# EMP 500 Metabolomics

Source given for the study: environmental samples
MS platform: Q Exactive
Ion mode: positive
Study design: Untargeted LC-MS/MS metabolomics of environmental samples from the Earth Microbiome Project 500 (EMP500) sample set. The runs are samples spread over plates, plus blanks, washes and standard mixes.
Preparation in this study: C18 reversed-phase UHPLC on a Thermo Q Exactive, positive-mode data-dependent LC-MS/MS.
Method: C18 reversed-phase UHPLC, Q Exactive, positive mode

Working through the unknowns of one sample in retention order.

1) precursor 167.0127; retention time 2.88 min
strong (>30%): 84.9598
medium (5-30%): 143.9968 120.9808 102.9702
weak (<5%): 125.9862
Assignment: Likely inorganic or metal-containing ion.

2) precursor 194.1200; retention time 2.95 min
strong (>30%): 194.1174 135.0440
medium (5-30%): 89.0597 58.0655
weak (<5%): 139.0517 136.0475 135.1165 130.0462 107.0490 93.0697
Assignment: C11H16NO2+; most likely C11H15NO2 as [M+H]+. No structure assigned.
Ranked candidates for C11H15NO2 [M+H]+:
Butyl 4-aminobenzoate, CCCCOC(=O)c1ccc(N)cc1 20%
pentyl pyridine-4-carboxylate, CCCCCOC(=O)c1ccncc1 4%
something else 76%
Peaks:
58.0655 C3H8N+
93.0697 C7H9+
107.0490 C7H7O+ loss of C4H9NO
135.0440 C8H7O2+ loss of C3H9N
135.1165 C10H15+ loss of CHNO2
194.1174 C11H16NO2+ precursor

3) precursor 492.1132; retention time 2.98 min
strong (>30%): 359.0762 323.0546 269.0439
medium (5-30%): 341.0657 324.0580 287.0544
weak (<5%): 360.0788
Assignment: Tentatively Cc1cc(O)c(CO)c2c1C(=O)Oc1c(COC(=O)C=CC(=O)O)c(O)c(C(=O)O)c(C)c1O2 or a related isomer (C22H18O12, [M+NH4]+). Likely class: Depsides and depsidones.
Ranked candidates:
Cc1cc(O)c(CO)c2c1C(=O)Oc1c(COC(=O)C=CC(=O)O)c(O)c(C(=O)O)c(C)c1O2 as [M+NH4]+ 39%
Cc1cc(O)c(CO)c2c1C(=O)Oc1c(CO)c(O)c(C(=O)NC(CC(=O)O)C(=O)O)c(C)c1O2 as [M+H]+ (in silico) 9%
something else 52%
Peaks:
269.0439 C15H9O5+
287.0544 C15H11O6+
323.0546 C18H11O6+
341.0657 C18H13O7+
359.0762 C18H15O8+

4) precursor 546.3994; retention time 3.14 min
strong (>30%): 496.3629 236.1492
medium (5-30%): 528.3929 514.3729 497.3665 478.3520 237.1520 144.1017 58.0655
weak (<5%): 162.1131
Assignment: Mass differences fit CH4O to 514.3729. Ranked ion formulas (unconfirmed): C29H56NO8+ (score 0.52, explains 95%). Under C29H56NO8+: fragments: 528.3929 C29H54NO7+, 514.3729 C28H52NO7+, 496.3629 C28H50NO6+, 478.3520 C28H48NO5+, 236.1492 C10H22NO5+.

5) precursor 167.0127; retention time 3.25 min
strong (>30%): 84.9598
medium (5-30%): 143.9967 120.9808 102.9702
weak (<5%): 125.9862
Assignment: Likely inorganic or metal-containing ion.

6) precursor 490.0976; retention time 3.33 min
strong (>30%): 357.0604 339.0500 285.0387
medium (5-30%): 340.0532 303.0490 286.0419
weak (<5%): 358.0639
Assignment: Likely Fumarprotocetraric Acid, Cc1cc(O)c(C=O)c2c1C(=O)Oc1c(COC(=O)C=CC(=O)O)c(O)c(C(=O)O)c(C)c1O2 (C22H16O12, [M+NH4]+). Likely class: Depsides and depsidones.
Ranked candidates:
Fumarprotocetraric Acid, Cc1cc(O)c(C=O)c2c1C(=O)Oc1c(COC(=O)C=CC(=O)O)c(O)c(C(=O)O)c(C)c1O2 as [M+NH4]+ 87%
Cc1cc(O)c(C=O)c2c1C(=O)Oc1c(CO)c(O)c(C(=O)NC(CC(=O)O)C(=O)O)c(C)c1O2 as [M+H]+ (in silico) 3%
something else 10%
Peaks:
285.0387 C15H9O6+
303.0490 C15H11O7+
339.0500 C18H11O7+
357.0604 C18H13O8+

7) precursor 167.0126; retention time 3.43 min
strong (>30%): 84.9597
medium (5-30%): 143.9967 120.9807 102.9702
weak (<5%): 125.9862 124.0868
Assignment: Likely inorganic or metal-containing ion.

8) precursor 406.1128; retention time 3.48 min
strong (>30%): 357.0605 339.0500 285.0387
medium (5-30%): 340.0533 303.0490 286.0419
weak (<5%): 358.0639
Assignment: [M+NH4]+ of C19H16O9; best candidate, uncertain: 9'-methylprotocetraric acid, COCc1c(O)c(C(=O)O)c(C)c2c1OC(=O)c1c(C)cc(O)c(C=O)c1O2.
Ranked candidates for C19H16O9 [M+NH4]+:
9'-methylprotocetraric acid, COCc1c(O)c(C(=O)O)c(C)c2c1OC(=O)c1c(C)cc(O)c(C=O)c1O2 52%
something else 48%
Peaks:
285.0387 C15H9O6+
303.0490 C15H11O7+
339.0500 C18H11O7+ loss of CH9NO2
357.0605 C18H13O8+ loss of CH7NO

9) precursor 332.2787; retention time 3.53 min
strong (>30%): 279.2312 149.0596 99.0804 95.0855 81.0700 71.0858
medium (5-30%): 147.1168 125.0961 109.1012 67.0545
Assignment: C18H38NO4+; most likely C18H34O4 as [M+NH4]+. No structure assigned.
Peaks:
67.0545 C5H7+
71.0858 C5H11+
81.0700 C6H9+
95.0855 C7H11+
99.0804 C6H11O+
109.1012 C8H13+
125.0961 C8H13O+
147.1168 C11H15+
279.2312 C18H31O2+ loss of 2 H2O + NH3

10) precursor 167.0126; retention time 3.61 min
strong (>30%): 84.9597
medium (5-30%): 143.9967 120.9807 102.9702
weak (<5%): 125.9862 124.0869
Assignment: Likely inorganic or metal-containing ion.

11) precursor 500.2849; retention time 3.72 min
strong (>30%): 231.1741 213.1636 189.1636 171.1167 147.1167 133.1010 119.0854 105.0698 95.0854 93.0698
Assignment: C25H42NO9+; most likely C25H38O9 as [M+NH4]+. No structure assigned.
Peaks:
93.0698 C7H9+
95.0854 C7H11+
105.0698 C8H9+
119.0854 C9H11+
133.1010 C10H13+
147.1167 C11H15+
171.1167 C13H15+
189.1636 C14H21+
213.1636 C16H21+
231.1741 C16H23O+

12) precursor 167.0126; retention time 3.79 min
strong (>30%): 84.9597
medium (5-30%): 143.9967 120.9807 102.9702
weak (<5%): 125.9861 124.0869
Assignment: Likely inorganic or metal-containing ion.

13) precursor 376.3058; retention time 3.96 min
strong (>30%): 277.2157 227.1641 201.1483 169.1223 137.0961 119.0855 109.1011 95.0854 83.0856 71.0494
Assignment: C20H42NO5+; most likely C20H38O5 as [M+NH4]+. No structure assigned. This scan alone may not settle the call.
Peaks:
71.0494 C4H7O+
83.0856 C6H11+
95.0854 C7H11+
109.1011 C8H13+
119.0855 C9H11+
137.0961 C9H13O+
169.1223 C10H17O2+
201.1483 C11H21O3+
277.2157 C18H29O2+ loss of C2H13NO3

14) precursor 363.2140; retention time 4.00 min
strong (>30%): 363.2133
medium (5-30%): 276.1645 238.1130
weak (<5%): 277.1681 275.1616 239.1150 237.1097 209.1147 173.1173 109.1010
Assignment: Low-mass fragments fit 109.1010 C8H13+.

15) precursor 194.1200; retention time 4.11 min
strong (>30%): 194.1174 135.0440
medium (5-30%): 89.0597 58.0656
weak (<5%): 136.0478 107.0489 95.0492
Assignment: C11H16NO2+; most likely C11H15NO2 as [M+H]+. No structure assigned.
Ranked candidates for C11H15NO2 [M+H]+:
Butyl 4-aminobenzoate, CCCCOC(=O)c1ccc(N)cc1 20%
pentyl pyridine-4-carboxylate, CCCCCOC(=O)c1ccncc1 4%
something else 76%
Peaks:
58.0656 C3H8N+
107.0489 C7H7O+ loss of C4H9NO
135.0440 C8H7O2+ loss of C3H9N
194.1174 C11H16NO2+ precursor
